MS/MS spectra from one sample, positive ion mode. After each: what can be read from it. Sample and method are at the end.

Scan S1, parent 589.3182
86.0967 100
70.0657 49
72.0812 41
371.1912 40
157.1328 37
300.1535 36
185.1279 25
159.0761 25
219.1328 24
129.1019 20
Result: Fragments with one fitting formula: 86.0967 C5H12N+, 72.0812 C4H10N+, 70.0657 C4H8N+. Commonly read as 86.0967 (leucine or isoleucine immonium), 70.0657 (proline immonium), though other structures fit. Retention 527 s.

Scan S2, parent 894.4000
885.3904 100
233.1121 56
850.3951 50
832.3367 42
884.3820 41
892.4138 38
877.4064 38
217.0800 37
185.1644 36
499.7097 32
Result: No confident match or formula. Retention 540 s.

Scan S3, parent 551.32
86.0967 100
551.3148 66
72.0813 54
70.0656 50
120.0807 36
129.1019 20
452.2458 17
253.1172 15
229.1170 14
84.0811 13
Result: Fragments with one fitting formula: 120.0807 C8H10N+, 86.0967 C5H12N+, 84.0811 C5H10N+, 72.0813 C4H10N+, 70.0656 C4H8N+. Commonly read as 120.0807 (phenylalanine immonium), 86.0967 (leucine or isoleucine immonium), 70.0656 (proline immonium), though other structures fit. Retention 543 s.

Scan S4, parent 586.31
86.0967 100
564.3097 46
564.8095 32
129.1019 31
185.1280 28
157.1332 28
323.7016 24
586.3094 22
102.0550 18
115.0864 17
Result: Fragments with one fitting formula: 115.0864 C5H11N2O+, 102.0550 C4H8NO2+, 86.0967 C5H12N+. Commonly read as 86.0967 (leucine or isoleucine immonium), though other structures fit. Retention 519 s.

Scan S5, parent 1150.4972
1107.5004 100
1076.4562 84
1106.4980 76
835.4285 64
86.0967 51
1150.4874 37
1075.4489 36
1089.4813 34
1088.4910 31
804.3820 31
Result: Fragments with one fitting formula: 86.0967 C5H12N+. Commonly read as 86.0967 (leucine or isoleucine immonium), though other structures fit. Retention 575 s.

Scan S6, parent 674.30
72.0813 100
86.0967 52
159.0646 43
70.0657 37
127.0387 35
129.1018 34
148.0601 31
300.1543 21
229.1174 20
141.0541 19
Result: Fragments with one fitting formula: 86.0967 C5H12N+, 72.0813 C4H10N+, 70.0657 C4H8N+. Commonly read as 86.0967 (leucine or isoleucine immonium), 70.0657 (proline immonium), though other structures fit. Retention 513 s.

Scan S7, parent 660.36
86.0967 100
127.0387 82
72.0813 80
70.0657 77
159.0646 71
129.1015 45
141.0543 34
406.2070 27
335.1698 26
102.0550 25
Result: Fragments with one fitting formula: 102.0550 C4H8NO2+, 86.0967 C5H12N+, 72.0813 C4H10N+, 70.0657 C4H8N+. Commonly read as 86.0967 (leucine or isoleucine immonium), 70.0657 (proline immonium), though other structures fit. Retention 520 s.

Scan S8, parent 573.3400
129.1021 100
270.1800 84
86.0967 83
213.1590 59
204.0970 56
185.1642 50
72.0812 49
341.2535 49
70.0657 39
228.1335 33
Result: Fragments with one fitting formula: 86.0967 C5H12N+, 72.0812 C4H10N+, 70.0657 C4H8N+. Commonly read as 86.0967 (leucine or isoleucine immonium), 70.0657 (proline immonium), though other structures fit. Retention 509 s.

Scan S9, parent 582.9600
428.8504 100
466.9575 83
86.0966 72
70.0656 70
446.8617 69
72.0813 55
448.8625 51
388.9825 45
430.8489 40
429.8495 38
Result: Fragments with one fitting formula: 86.0966 C5H12N+, 72.0813 C4H10N+, 70.0656 C4H8N+. Commonly read as 86.0966 (leucine or isoleucine immonium), 70.0656 (proline immonium), though other structures fit. Retention 509 s.

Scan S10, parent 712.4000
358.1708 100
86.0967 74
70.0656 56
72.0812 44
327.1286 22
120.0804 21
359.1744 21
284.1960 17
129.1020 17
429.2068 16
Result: Fragments with one fitting formula: 120.0804 C8H10N+, 86.0967 C5H12N+, 72.0812 C4H10N+, 70.0656 C4H8N+. Commonly read as 120.0804 (phenylalanine immonium), 86.0967 (leucine or isoleucine immonium), 70.0656 (proline immonium), though other structures fit. Retention 540 s.

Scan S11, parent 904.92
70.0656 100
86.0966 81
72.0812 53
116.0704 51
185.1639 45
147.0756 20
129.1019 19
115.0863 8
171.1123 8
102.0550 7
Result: Fragments with one fitting formula: 116.0704 C5H10NO2+, 115.0863 C5H11N2O+, 102.0550 C4H8NO2+, 86.0966 C5H12N+, 72.0812 C4H10N+, 70.0656 C4H8N+. Commonly read as 86.0966 (leucine or isoleucine immonium), 70.0656 (proline immonium), though other structures fit. Retention 545 s.

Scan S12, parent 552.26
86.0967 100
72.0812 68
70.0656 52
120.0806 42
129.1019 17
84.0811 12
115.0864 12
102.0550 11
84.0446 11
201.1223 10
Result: Fragments with one fitting formula: 120.0806 C8H10N+, 115.0864 C5H11N2O+, 102.0550 C4H8NO2+, 86.0967 C5H12N+, 84.0811 C5H10N+, 84.0446 C4H6NO+, 72.0812 C4H10N+, 70.0656 C4H8N+. Commonly read as 120.0806 (phenylalanine immonium), 86.0967 (leucine or isoleucine immonium), 70.0656 (proline immonium), though other structures fit. Retention 553 s.

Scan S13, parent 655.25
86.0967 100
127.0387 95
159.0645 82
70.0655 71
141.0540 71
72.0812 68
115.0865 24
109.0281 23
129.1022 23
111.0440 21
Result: Fragments with one fitting formula: 115.0865 C5H11N2O+, 86.0967 C5H12N+, 72.0812 C4H10N+, 70.0655 C4H8N+. Commonly read as 86.0967 (leucine or isoleucine immonium), 70.0655 (proline immonium), though other structures fit. Retention 542 s.

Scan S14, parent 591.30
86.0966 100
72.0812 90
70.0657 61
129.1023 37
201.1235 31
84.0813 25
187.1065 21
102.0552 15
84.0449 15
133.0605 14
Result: Fragments with one fitting formula: 102.0552 C4H8NO2+, 86.0966 C5H12N+, 84.0813 C5H10N+, 84.0449 C4H6NO+, 72.0812 C4H10N+, 70.0657 C4H8N+. Commonly read as 86.0966 (leucine or isoleucine immonium), 84.0813 (lysine or pipecolate immonium), 70.0657 (proline immonium), though other structures fit. Retention 510 s.

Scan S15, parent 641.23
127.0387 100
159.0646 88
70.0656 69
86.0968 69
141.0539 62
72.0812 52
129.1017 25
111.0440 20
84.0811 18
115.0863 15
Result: Fragments with one fitting formula: 115.0863 C5H11N2O+, 86.0968 C5H12N+, 84.0811 C5H10N+, 72.0812 C4H10N+, 70.0656 C4H8N+. Commonly read as 86.0968 (leucine or isoleucine immonium), 84.0811 (lysine or pipecolate immonium), 70.0656 (proline immonium), though other structures fit. Retention 529 s.

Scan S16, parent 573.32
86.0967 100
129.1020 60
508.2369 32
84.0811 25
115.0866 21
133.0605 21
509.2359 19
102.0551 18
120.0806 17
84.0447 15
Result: Fragments with one fitting formula: 120.0806 C8H10N+, 115.0866 C5H11N2O+, 102.0551 C4H8NO2+, 86.0967 C5H12N+, 84.0811 C5H10N+, 84.0447 C4H6NO+. Commonly read as 120.0806 (phenylalanine immonium), 86.0967 (leucine or isoleucine immonium), 84.0811 (lysine or pipecolate immonium), though other structures fit. Retention 526 s.

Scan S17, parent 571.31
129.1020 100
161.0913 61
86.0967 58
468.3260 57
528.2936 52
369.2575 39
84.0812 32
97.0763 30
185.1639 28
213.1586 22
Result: Fragments with one fitting formula: 97.0763 C5H9N2+, 86.0967 C5H12N+, 84.0812 C5H10N+. Commonly read as 86.0967 (leucine or isoleucine immonium), 84.0812 (lysine or pipecolate immonium), though other structures fit. Retention 506 s.

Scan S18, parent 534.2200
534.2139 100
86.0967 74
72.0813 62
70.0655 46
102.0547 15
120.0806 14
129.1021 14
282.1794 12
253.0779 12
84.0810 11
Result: Fragments with one fitting formula: 120.0806 C8H10N+, 102.0547 C4H8NO2+, 86.0967 C5H12N+, 84.0810 C5H10N+, 72.0813 C4H10N+, 70.0655 C4H8N+. Commonly read as 120.0806 (phenylalanine immonium), 86.0967 (leucine or isoleucine immonium), 70.0655 (proline immonium), though other structures fit. Retention 527 s.

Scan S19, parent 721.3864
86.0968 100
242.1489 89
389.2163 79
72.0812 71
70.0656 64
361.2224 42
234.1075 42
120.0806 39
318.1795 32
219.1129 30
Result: Fragments with one fitting formula: 120.0806 C8H10N+, 86.0968 C5H12N+, 72.0812 C4H10N+, 70.0656 C4H8N+. Commonly read as 120.0806 (phenylalanine immonium), 86.0968 (leucine or isoleucine immonium), 70.0656 (proline immonium), though other structures fit. Retention 548 s.

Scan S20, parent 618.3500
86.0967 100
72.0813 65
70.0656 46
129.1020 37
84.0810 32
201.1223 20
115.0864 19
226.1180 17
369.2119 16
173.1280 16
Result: Fragments with one fitting formula: 115.0864 C5H11N2O+, 86.0967 C5H12N+, 84.0810 C5H10N+, 72.0813 C4H10N+, 70.0656 C4H8N+. Commonly read as 86.0967 (leucine or isoleucine immonium), 84.0810 (lysine or pipecolate immonium), 70.0656 (proline immonium), though other structures fit. Retention 522 s.

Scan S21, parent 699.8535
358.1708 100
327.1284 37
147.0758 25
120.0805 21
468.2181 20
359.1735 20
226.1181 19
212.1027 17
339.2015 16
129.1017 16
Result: Fragments with one fitting formula: 120.0805 C8H10N+. Commonly read as 120.0805 (phenylalanine immonium), though other structures fit. Retention 543 s.

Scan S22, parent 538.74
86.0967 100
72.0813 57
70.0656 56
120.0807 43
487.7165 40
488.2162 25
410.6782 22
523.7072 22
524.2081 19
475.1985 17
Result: Fragments with one fitting formula: 120.0807 C8H10N+, 86.0967 C5H12N+, 72.0813 C4H10N+, 70.0656 C4H8N+. Commonly read as 120.0807 (phenylalanine immonium), 86.0967 (leucine or isoleucine immonium), 70.0656 (proline immonium), though other structures fit. Retention 569 s.

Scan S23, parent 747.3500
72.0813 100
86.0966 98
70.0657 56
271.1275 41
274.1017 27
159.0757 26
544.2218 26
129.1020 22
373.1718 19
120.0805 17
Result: Fragments with one fitting formula: 120.0805 C8H10N+, 86.0966 C5H12N+, 72.0813 C4H10N+, 70.0657 C4H8N+. Commonly read as 120.0805 (phenylalanine immonium), 86.0966 (leucine or isoleucine immonium), 70.0657 (proline immonium), though other structures fit. Retention 549 s.

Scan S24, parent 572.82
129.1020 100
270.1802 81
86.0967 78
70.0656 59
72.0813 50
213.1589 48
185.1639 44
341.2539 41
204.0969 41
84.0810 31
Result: Fragments with one fitting formula: 86.0967 C5H12N+, 84.0810 C5H10N+, 72.0813 C4H10N+, 70.0656 C4H8N+. Commonly read as 86.0967 (leucine or isoleucine immonium), 84.0810 (lysine or pipecolate immonium), 70.0656 (proline immonium), though other structures fit. Retention 512 s.

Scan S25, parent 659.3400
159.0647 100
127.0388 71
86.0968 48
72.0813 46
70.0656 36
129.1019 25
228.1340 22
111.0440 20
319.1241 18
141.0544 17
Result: Fragments with one fitting formula: 86.0968 C5H12N+, 72.0813 C4H10N+, 70.0656 C4H8N+. Commonly read as 86.0968 (leucine or isoleucine immonium), 70.0656 (proline immonium), though other structures fit. Retention 512 s.

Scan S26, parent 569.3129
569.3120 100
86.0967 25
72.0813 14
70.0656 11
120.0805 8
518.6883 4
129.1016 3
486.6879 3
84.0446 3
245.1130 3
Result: Fragments with one fitting formula: 120.0805 C8H10N+, 86.0967 C5H12N+, 84.0446 C4H6NO+, 72.0813 C4H10N+, 70.0656 C4H8N+. Commonly read as 120.0805 (phenylalanine immonium), 86.0967 (leucine or isoleucine immonium), 70.0656 (proline immonium), though other structures fit. Retention 582 s.

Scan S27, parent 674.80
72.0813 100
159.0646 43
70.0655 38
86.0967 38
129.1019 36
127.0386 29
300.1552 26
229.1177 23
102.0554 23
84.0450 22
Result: Fragments with one fitting formula: 102.0554 C4H8NO2+, 86.0967 C5H12N+, 84.0450 C4H6NO+, 72.0813 C4H10N+, 70.0655 C4H8N+. Commonly read as 86.0967 (leucine or isoleucine immonium), 84.0450 (glutamate or glutamine fragment), 70.0655 (proline immonium), though other structures fit. Retention 512 s.

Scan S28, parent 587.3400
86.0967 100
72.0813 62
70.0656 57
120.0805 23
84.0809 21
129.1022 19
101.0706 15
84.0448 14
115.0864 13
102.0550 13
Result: Fragments with one fitting formula: 120.0805 C8H10N+, 115.0864 C5H11N2O+, 102.0550 C4H8NO2+, 101.0706 C4H9N2O+, 86.0967 C5H12N+, 84.0809 C5H10N+, 84.0448 C4H6NO+, 72.0813 C4H10N+, 70.0656 C4H8N+. Commonly read as 120.0805 (phenylalanine immonium), 86.0967 (leucine or isoleucine immonium), 84.0809 (lysine or pipecolate immonium), though other structures fit. Retention 544 s.

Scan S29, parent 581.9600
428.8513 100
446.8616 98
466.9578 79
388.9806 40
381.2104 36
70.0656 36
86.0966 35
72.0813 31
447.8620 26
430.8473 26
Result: Fragments with one fitting formula: 86.0966 C5H12N+, 72.0813 C4H10N+, 70.0656 C4H8N+. Commonly read as 86.0966 (leucine or isoleucine immonium), 70.0656 (proline immonium), though other structures fit. Retention 509 s.

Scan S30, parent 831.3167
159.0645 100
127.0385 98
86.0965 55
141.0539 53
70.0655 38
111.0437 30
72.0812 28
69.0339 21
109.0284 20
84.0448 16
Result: Fragments with one fitting formula: 86.0965 C5H12N+, 84.0448 C4H6NO+, 72.0812 C4H10N+, 70.0655 C4H8N+, 69.0339 C4H5O+. Commonly read as 86.0965 (leucine or isoleucine immonium), 84.0448 (glutamate or glutamine fragment), 70.0655 (proline immonium), though other structures fit. Retention 541 s.

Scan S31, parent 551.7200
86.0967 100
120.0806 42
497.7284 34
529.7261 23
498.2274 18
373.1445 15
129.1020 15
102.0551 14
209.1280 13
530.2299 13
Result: Fragments with one fitting formula: 120.0806 C8H10N+, 102.0551 C4H8NO2+, 86.0967 C5H12N+. Commonly read as 120.0806 (phenylalanine immonium), 86.0967 (leucine or isoleucine immonium), though other structures fit. Retention 582 s.

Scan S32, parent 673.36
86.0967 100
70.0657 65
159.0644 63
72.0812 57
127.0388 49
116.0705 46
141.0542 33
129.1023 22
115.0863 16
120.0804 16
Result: Fragments with one fitting formula: 120.0804 C8H10N+, 116.0705 C5H10NO2+, 115.0863 C5H11N2O+, 86.0967 C5H12N+, 72.0812 C4H10N+, 70.0657 C4H8N+. Commonly read as 120.0804 (phenylalanine immonium), 86.0967 (leucine or isoleucine immonium), 70.0657 (proline immonium), though other structures fit. Retention 534 s.

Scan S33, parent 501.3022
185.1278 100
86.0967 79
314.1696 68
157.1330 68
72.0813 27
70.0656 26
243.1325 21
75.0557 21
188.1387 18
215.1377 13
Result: Fragments with one fitting formula: 86.0967 C5H12N+, 75.0557 C2H7N2O+, 72.0813 C4H10N+, 70.0656 C4H8N+. Commonly read as 86.0967 (leucine or isoleucine immonium), 70.0656 (proline immonium), though other structures fit. Retention 536 s.

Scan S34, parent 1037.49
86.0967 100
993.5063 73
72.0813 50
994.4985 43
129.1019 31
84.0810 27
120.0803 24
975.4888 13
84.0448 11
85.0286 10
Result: Fragments with one fitting formula: 86.0967 C5H12N+, 85.0286 C4H5O2+, 84.0810 C5H10N+, 84.0448 C4H6NO+, 72.0813 C4H10N+. Commonly read as 86.0967 (leucine or isoleucine immonium), 84.0810 (lysine or pipecolate immonium), though other structures fit. Retention 582 s.

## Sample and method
Source: Nostoc punctiforme
Instrument: Q Exactive
Preparation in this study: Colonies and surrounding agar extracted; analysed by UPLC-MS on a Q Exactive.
Genotype: wild type
Extract: agar surrounding colonies
Strain: ATCC 29133 (PCC 73102)
Title: Nostoc punctiforme ATCC 29133
MassIVE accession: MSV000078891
